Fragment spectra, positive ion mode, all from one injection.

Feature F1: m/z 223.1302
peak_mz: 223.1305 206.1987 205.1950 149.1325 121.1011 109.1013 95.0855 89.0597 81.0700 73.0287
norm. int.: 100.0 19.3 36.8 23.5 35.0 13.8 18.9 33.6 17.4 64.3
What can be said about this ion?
Likely formula C11H20O3 ([M+Na]+, ion C11H20NaO3+). This ion alone may not settle the call. Retention time: 183 s.
Peak assignments: 223.1305 precursor; 149.1325 C11H17+ loss of H3NaO3; 121.1011 C9H13+; 109.1013 C8H13+; 95.0855 C7H11+; 81.0700 C6H9+; 73.0287 C3H5O2+

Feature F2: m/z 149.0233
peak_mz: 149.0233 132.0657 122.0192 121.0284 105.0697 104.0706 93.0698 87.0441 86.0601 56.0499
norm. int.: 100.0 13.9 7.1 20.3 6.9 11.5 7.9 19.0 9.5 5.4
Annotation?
Tentative composition C8H5O3+. Retention time: 193 s.

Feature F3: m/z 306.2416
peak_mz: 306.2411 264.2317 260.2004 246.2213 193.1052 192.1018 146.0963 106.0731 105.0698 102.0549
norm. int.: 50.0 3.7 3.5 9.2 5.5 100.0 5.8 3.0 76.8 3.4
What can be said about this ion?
Tentative composition C19H32NO2+. Retention time: 170 s.
Peak assignments: 306.2411 precursor; 246.2213 C17H28N+ loss of C2H4O2; 192.1018 C11H14NO2+; 146.0963 C10H12N+; 105.0698 C8H9+

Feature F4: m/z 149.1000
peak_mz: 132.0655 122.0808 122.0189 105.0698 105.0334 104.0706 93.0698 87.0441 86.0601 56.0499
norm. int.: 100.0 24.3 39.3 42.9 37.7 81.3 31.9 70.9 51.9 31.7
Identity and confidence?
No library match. No confident formula. Retention time: 190 s.

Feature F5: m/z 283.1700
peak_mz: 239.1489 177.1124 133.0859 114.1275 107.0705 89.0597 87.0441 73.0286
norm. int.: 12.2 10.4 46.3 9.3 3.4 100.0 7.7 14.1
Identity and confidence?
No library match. No confident formula. Fragments with one fitting formula: 133.0859 C6H13O3+, 114.1275 C7H16N+, 89.0597 C4H9O2+, 87.0441 C4H7O2+, 73.0286 C3H5O2+. Retention time: 189 s.

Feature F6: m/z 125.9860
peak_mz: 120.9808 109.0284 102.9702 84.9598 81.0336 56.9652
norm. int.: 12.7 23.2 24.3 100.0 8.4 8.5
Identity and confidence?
Reads as calcium adduct ion (CaC3H4NO2+). Retention time: 160 s.

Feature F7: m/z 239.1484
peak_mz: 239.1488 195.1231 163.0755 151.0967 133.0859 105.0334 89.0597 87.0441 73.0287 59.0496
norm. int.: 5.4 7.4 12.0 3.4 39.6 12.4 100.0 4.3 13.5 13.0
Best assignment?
Tentatively pentaethylene glycol, OCCOCCOCCOCCOCCO (C10H22O6, [M+H]+). Likely class: Organooxygen compounds. Retention time: 186 s.
Candidates for C10H22O6 [M+H]+, with the chance of each: 66% pentaethylene glycol, OCCOCCOCCOCCOCCO; 34% not listed
Peak assignments: 239.1488 precursor; 195.1231 C8H19O5+ loss of C2H4O; 133.0859 C6H13O3+; 105.0334 C7H5O+; 89.0597 C4H9O2+; 87.0441 C4H7O2+; 73.0287 C3H5O2+; 59.0496 C3H7O+

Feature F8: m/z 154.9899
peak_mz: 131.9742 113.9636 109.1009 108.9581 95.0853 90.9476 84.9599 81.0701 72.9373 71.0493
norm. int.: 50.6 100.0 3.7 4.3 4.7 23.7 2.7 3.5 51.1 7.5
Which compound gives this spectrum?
Likely inorganic or metal-containing ion. Retention time: 185 s.

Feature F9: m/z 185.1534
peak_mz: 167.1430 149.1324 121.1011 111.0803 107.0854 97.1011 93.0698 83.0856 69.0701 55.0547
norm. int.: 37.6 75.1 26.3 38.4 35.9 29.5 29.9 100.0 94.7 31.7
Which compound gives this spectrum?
[M+H]+ of C11H20O2; probably delta-Undecalactone, CCCCCCC1CCCC(=O)O1 or a near isomer. Retention time: 178 s.
Candidates, with the chance of each: 31% delta-Undecalactone, CCCCCCC1CCCC(=O)O1 as [M+H]+; 6% 11-hydroxyundecanoic acid, O=C(O)CCCCCCCCCCO as [M+H-H2O]+; 4% CCCCCCC1(C)CCC(=O)O1 as [M+H]+; 59% not listed
Peak assignments: 167.1430 C11H19O+ loss of H2O; 149.1324 C11H17+ loss of 2 H2O; 121.1011 C9H13+ loss of C2H8O2; 111.0803 C7H11O+ loss of C4H10O; 107.0854 C8H11+ loss of C3H10O2; 97.1011 C7H13+ loss of C4H8O2; 93.0698 C7H9+ loss of C4H12O2; 83.0856 C6H11+; 69.0701 C5H9+; 55.0547 C4H7+

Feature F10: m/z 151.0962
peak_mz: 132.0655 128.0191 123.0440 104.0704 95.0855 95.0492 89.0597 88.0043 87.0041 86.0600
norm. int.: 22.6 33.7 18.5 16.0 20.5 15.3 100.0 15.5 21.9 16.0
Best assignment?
Tentatively Triethylene glycol, OCCOCCOCCO (C6H14O4, [M+H]+). Much of the strong signal is not assigned to this ion. Retention time: 186 s.

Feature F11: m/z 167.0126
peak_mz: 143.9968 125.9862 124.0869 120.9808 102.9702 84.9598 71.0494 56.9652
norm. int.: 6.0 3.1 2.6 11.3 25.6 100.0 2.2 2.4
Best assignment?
Likely inorganic or metal-containing ion. Retention time: 195 s.

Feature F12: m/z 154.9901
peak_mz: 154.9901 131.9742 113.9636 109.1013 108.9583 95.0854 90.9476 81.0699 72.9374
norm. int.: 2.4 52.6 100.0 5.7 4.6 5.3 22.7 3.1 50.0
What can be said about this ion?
Likely inorganic or metal-containing ion. Retention time: 159 s.

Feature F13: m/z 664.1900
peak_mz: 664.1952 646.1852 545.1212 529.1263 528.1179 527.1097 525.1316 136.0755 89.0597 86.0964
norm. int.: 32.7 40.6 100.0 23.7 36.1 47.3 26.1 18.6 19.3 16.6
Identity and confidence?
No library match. Candidate ion formulas, none certain: C23H38NO21+ (score 0.11, explains 95%). Fragments with one fitting formula: 89.0597 C4H9O2+, 86.0964 C5H12N+. Retention time: 178 s.

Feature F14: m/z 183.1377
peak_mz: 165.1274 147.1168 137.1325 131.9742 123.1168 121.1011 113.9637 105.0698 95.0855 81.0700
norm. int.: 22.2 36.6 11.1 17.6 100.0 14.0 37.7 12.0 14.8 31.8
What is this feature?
Likely formula C11H18O2 ([M+H]+, ion C11H19O2+). Retention time: 164 s.
Candidates for C11H18O2 [M+H]+, with the chance of each: 9% CC1(C)CCCC2(C)OC(=O)CC12; 7% 6-(3-hexenyl)tetrahydro-2H-pyran-2-one, CCC=CCCC1CCCC(=O)O1; 84% not listed
Peak assignments: 165.1274 C11H17O+ loss of H2O; 147.1168 C11H15+ loss of 2 H2O; 137.1325 C10H17+ loss of CH2O2; 123.1168 C9H15+ loss of C2H4O2; 121.1011 C9H13+ loss of C2H6O2; 105.0698 C8H9+ loss of C3H10O2; 95.0855 C7H11+ loss of C4H8O2; 81.0700 C6H9+

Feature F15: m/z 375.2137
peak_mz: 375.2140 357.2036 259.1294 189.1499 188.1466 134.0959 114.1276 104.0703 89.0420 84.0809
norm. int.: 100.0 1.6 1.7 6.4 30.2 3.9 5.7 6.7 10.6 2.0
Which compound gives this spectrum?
Tentative composition C20H32NaO5+. This scan alone may not settle the call. Retention time: 188 s.

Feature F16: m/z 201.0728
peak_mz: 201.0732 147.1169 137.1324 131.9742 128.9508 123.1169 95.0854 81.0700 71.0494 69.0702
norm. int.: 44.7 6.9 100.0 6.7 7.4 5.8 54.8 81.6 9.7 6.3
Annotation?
Tentative composition C7H14NaO5+. This spectrum alone may not be enough to confirm it. Retention time: 182 s.
Peak assignments: 201.0732 precursor; 81.0700 C6H9+; 71.0494 C4H7O+; 69.0702 C5H9+

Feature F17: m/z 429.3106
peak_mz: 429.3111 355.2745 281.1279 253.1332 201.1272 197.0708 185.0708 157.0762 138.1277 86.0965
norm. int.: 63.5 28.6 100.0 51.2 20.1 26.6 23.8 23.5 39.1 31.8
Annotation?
Tentative composition C26H41N2O3+. This scan alone may not settle the call. Retention time: 157 s.
Peak assignments: 429.3111 precursor; 355.2745 C23H35N2O+ loss of C3H6O2; 201.1272 C14H17O+; 197.0708 C12H9N2O+; 185.0708 C11H9N2O+; 157.0762 C10H9N2+; 138.1277 C9H16N+; 86.0965 C5H12N+

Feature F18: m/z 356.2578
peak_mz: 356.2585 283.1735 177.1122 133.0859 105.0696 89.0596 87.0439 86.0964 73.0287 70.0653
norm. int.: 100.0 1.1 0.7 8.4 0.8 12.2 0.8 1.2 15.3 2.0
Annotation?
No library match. No confident formula. Fragments with one fitting formula: 133.0859 C6H13O3+, 105.0696 C8H9+, 89.0596 C4H9O2+, 87.0439 C4H7O2+, 86.0964 C5H12N+, 73.0287 C3H5O2+, 70.0653 C4H8N+. Retention time: 158 s.

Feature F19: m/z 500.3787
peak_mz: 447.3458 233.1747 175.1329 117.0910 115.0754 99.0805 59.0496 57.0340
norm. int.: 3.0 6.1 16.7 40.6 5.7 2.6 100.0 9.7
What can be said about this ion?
[M+NH4]+ of C24H50O9, probably PPG (8), CC(O)COC(C)COC(C)COC(C)COC(C)COC(C)COC(C)COC(C)CO. Likely class: Organooxygen compounds. Retention time: 195 s.
Candidates for C24H50O9 [M+NH4]+, with the chance of each: 72% PPG (8), CC(O)COC(C)COC(C)COC(C)COC(C)COC(C)COC(C)COC(C)CO; 6% CC(O)COC(C)COC(C)COC(C)COCC(C)OCC(C)OCC(C)OCC(C)O; 22% not listed
Peak assignments: 233.1747 C12H25O4+; 175.1329 C9H19O3+; 117.0910 C6H13O2+; 115.0754 C6H11O2+; 59.0496 C3H7O+; 57.0340 C3H5O+

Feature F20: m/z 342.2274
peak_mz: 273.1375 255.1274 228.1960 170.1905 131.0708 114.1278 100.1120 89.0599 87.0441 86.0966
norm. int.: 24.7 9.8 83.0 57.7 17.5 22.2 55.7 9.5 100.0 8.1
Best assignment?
Tentative composition C18H32NO5+. This scan alone may not settle the call. Retention time: 192 s.
Peak assignments: 228.1960 C13H26NO2+; 170.1905 C11H24N+; 131.0708 C6H11O3+; 87.0441 C4H7O2+

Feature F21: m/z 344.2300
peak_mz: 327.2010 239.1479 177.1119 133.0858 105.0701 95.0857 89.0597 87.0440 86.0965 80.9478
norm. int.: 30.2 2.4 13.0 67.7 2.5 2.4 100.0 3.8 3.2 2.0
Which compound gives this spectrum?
Tentative composition C22H31O3+. The selected precursor is its M+1 isotope peak. Retention time: 180 s.

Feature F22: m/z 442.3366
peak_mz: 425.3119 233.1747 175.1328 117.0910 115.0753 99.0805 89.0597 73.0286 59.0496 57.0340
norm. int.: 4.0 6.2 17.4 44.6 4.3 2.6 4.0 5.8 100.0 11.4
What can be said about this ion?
[M+NH4]+ of C21H44O8, probably PPG (7), CC(O)COC(C)COC(C)COC(C)COC(C)COC(C)COC(C)CO. Retention time: 181 s.
Candidates for C21H44O8 [M+NH4]+, with the chance of each: 86% PPG (7), CC(O)COC(C)COC(C)COC(C)COC(C)COC(C)COC(C)CO; 3% CC(O)COCC(C)OCC(C)OCC(C)OCC(C)OCC(C)OCC(C)O; 11% not listed
Peak assignments: 233.1747 C12H25O4+; 175.1328 C9H19O3+; 117.0910 C6H13O2+; 115.0753 C6H11O2+; 89.0597 C4H9O2+ from *COC(C)CO; 73.0286 C3H5O2+; 59.0496 C3H7O+; 57.0340 C3H5O+

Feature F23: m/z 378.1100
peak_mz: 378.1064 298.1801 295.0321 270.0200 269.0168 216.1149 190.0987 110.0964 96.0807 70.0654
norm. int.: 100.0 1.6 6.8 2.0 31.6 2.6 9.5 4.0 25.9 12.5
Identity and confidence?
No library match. No confident formula. Fragments with one fitting formula: 110.0964 C7H12N+, 96.0807 C6H10N+, 70.0654 C4H8N+. Retention time: 169 s.

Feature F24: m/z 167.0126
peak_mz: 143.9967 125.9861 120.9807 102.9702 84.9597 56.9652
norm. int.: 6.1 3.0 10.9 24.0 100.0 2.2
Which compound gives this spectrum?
Likely inorganic or metal-containing ion. Retention time: 159 s.

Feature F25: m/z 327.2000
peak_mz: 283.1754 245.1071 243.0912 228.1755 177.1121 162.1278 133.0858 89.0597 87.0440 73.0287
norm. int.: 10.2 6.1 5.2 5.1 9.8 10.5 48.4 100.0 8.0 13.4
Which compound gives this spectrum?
[M+H]+ of C14H30O8, probably heptaethylene glycol, OCCOCCOCCOCCOCCOCCOCCO. Likely class: Organooxygen compounds. Retention time: 166 s.
Candidates for C14H30O8 [M+H]+, with the chance of each: 72% heptaethylene glycol, OCCOCCOCCOCCOCCOCCOCCO; 28% not listed
Peak assignments: 283.1754 C12H27O7+ loss of C2H4O; 177.1121 C8H17O4+ from *CCOCCOCCOCCO; 133.0858 C6H13O3+ from *CCOCCOCCO; 89.0597 C4H9O2+ from *CCOCCO; 87.0440 C4H7O2+; 73.0287 C3H5O2+

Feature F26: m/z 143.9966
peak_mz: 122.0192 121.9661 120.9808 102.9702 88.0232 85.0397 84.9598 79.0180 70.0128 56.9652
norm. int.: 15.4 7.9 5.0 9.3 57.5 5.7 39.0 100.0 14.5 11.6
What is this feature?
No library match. No confident formula. Fragments with one fitting formula: 79.0180 C5H3O+. Retention time: 170 s.

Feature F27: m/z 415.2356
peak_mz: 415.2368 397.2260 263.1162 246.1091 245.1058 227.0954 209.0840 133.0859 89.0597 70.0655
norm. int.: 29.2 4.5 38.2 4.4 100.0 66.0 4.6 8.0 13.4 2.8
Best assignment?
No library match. No confident formula. Fragments with one fitting formula: 133.0859 C6H13O3+, 89.0597 C4H9O2+. Retention time: 163 s.

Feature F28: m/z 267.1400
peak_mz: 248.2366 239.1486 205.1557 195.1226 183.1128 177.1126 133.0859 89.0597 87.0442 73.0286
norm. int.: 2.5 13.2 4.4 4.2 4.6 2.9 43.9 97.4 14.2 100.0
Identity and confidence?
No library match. No confident formula. Fragments with one fitting formula: 89.0597 C4H9O2+, 87.0442 C4H7O2+, 73.0286 C3H5O2+. Retention time: 171 s.

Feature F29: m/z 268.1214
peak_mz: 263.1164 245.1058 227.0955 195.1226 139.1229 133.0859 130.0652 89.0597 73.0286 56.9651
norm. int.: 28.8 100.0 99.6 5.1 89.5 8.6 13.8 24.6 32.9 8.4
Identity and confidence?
Likely metal adduct ion. Retention time: 163 s.

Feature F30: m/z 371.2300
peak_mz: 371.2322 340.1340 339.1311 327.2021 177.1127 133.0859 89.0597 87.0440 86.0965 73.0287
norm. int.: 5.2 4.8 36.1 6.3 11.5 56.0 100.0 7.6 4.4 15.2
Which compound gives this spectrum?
[M+H]+ of C16H34O9; probably Octaethylene glycol, OCCOCCOCCOCCOCCOCCOCCOCCO or a near isomer. Retention time: 174 s.
Candidates for C16H34O9 [M+H]+, with the chance of each: 45% Octaethylene glycol, OCCOCCOCCOCCOCCOCCOCCOCCO; 55% not listed
Peak assignments: 327.2021 C14H31O8+ loss of C2H4O; 177.1127 C8H17O4+; 133.0859 C6H13O3+; 89.0597 C4H9O2+; 87.0440 C4H7O2+; 73.0287 C3H5O2+

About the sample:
Source given for the study: environmental samples
MS platform: Q Exactive
Preparation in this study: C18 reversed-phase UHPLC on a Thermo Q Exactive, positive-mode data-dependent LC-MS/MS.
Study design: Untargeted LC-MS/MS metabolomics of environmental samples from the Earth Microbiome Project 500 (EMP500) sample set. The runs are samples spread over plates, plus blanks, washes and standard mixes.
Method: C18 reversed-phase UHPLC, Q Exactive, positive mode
Project: EMP 500 Metabolomics
